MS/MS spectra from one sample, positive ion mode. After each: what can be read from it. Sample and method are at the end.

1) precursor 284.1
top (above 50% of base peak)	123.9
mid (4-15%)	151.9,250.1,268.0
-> Tentative composition C10H14N5O5+. The call may need more than this one scan. Retention time: 23.0 min. Collision energy 35.

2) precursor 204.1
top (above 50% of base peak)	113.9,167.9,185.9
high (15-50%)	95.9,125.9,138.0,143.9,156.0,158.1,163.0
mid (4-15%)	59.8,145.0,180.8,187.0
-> Tentative composition C8H14NO5+. The call may need more than this one scan. Retention time: 22.6 min. Collision energy 35.

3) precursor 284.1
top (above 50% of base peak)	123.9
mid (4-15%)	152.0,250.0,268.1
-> Tentative composition C10H14N5O5+. The call may need more than this one scan. Retention time: 22.9 min. Collision energy 35.

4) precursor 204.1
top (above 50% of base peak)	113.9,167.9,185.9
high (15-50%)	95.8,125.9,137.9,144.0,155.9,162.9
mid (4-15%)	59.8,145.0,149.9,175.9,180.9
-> Tentative composition C8H14NO5+. The call may need more than this one scan. Retention time: 23.1 min. Collision energy 35.

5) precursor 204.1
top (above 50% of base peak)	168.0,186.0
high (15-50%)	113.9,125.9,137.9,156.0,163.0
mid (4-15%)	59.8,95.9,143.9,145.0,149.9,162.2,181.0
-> Tentative composition C8H14NO5+. The call may need more than this one scan. Retention time: 22.1 min. Collision energy 35.

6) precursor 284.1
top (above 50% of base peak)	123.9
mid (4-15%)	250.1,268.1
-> Tentative composition C10H14N5O5+. The call may need more than this one scan. Retention time: 22.9 min. Collision energy 35.

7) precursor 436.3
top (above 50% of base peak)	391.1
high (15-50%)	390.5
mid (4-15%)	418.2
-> Tentative composition C26H46NO4+. The call may need more than this one scan. Retention time: 22.8 min. Collision energy 35.

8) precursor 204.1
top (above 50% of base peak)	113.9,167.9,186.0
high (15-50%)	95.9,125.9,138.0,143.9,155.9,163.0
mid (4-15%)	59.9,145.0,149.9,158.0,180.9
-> Tentative composition C8H14NO5+. The call may need more than this one scan. Retention time: 22.5 min. Collision energy 35.

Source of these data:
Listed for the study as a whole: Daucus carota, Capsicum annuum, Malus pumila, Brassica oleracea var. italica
Instrument: LTQ-FT (Thermo Fisher Scientific)
This injection: isolate: KDRI2022_SE62_KP006; tissue: fruit; organism: Solanum melongena
Dataset: LC-MS analysis of 15 vegetables and fruits
